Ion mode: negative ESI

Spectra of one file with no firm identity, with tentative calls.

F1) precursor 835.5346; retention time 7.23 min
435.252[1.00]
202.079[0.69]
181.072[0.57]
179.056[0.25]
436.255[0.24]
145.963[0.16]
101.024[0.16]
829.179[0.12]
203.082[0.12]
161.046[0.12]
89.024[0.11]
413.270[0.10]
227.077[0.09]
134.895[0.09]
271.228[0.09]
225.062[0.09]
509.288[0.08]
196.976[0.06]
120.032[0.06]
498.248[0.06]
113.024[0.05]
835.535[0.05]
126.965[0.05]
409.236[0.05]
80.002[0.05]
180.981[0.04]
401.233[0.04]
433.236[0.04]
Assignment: Fragments with one fitting formula: 161.046 C6H9O5-, 113.024 C5H5O3-, 101.024 C4H5O3-, 89.024 C3H5O3-. Formula: undetermined. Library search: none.

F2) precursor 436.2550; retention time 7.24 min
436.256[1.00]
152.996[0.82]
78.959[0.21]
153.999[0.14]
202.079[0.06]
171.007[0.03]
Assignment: [M-H]- of LPA 18:1, C21H41O7P. The selected precursor is its M+1 isotope peak.

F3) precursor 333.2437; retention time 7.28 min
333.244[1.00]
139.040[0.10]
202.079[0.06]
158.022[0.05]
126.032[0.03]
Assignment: Best ion formula, uncertain: C21H33O3-.
Annotated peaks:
  m/z 126.032 C6H6O3-•
  m/z 139.040 C7H7O3-
  m/z 333.244 precursor

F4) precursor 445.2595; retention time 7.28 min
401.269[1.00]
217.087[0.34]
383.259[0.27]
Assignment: Likely formula C26H38O6 ([M-H]-, ion C26H37O6-).
Annotated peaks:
  m/z 217.087 C13H13O3-
  m/z 383.259 C25H35O3- (CH2O3 lost)
  m/z 401.269 C25H37O4- (CO2 lost)

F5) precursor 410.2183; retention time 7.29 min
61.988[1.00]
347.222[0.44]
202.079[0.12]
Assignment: Best ion formula, uncertain: C21H32NO7-.

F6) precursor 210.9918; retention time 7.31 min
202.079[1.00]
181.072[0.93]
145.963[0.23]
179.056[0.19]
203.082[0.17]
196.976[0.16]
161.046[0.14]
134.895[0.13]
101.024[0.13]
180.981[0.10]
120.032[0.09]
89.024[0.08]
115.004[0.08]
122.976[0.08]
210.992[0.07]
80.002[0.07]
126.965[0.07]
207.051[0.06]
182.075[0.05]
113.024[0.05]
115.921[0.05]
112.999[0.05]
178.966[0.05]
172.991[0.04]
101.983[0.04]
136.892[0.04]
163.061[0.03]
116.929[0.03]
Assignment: Composition C5H7O7S-; not identified further. A better scan would help confirm this. Much of the strong signal is not assigned to this ion.

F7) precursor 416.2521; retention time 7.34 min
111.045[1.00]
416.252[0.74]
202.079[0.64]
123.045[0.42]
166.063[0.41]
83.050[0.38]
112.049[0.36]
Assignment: Likely formula C25H36O5 ([M-H]-, ion C25H35O5-). The selected precursor is its M+1 isotope peak.

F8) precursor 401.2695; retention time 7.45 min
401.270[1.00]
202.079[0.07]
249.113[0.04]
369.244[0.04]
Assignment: Likely formula C25H38O4 ([M-H]-, ion C25H37O4-).
Annotated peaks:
  m/z 249.113 C14H17O4-
  m/z 369.244 C24H33O3- (CH4O lost)
  m/z 401.270 precursor

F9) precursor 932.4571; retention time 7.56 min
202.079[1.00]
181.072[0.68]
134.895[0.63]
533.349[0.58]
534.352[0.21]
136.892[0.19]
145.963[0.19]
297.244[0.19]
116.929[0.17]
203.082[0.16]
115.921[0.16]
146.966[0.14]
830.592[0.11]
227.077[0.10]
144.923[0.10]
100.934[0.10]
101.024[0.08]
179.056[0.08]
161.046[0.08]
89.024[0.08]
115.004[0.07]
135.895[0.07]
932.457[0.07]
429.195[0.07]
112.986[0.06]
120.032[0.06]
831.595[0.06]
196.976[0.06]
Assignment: Fragments with one fitting formula: 161.046 C6H9O5-, 115.004 C4H3O4-, 101.024 C4H5O3-, 89.024 C3H5O3-. Formula: undetermined. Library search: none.

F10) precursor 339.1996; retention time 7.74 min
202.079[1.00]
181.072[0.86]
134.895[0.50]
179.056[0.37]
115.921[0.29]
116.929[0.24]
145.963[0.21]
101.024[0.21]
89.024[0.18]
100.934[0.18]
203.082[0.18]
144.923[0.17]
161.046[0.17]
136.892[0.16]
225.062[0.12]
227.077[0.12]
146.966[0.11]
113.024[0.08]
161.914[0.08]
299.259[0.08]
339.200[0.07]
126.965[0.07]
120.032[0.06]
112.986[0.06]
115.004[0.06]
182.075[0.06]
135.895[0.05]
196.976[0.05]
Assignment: Fragments with one fitting formula: 115.004 C4H3O4-, 113.024 C5H5O3-, 101.024 C4H5O3-, 89.024 C3H5O3-. Possible markers: 89.024 (lactate). Formula: undetermined. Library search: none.

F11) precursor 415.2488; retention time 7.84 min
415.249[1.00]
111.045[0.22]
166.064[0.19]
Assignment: Composition C25H35O5-; not identified further.
Annotated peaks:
  m/z 111.045 C6H7O2-
  m/z 166.064 C9H10O3-•
  m/z 415.249 precursor

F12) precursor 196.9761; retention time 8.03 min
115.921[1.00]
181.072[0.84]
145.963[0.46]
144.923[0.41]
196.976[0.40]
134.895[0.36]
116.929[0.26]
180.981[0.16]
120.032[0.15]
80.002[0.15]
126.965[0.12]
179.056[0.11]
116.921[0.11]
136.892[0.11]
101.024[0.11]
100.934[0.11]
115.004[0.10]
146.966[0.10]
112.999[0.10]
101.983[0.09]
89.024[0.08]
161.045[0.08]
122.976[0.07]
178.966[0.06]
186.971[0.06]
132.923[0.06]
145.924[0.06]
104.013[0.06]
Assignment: Composition C4H5O7S-; not identified further. A better scan would help confirm this. Much of the strong signal is not assigned to this ion.

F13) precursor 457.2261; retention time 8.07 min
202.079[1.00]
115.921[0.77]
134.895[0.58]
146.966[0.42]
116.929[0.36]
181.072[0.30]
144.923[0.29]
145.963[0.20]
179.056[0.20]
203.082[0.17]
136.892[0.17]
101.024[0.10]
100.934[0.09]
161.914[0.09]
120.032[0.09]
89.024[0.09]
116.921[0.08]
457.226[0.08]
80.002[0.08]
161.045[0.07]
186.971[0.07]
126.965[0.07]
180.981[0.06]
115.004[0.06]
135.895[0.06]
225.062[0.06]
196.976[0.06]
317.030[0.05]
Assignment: Fragments with one fitting formula: 161.045 C6H9O5-, 115.004 C4H3O4-, 101.024 C4H5O3-, 89.024 C3H5O3-. Formula: undetermined. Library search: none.

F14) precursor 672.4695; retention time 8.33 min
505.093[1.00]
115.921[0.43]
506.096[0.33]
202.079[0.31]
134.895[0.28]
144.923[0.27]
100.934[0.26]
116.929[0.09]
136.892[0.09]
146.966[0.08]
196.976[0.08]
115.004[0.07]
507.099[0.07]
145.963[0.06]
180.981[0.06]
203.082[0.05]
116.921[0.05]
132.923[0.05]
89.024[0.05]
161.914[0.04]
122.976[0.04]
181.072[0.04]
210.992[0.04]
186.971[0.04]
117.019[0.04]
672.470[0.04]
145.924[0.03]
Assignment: Composition C37H68O8P-; not identified further. The selected precursor is its M+1 isotope peak.

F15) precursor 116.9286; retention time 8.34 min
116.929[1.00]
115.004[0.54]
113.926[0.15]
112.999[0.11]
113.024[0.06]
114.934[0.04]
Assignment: Formula: undetermined. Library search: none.
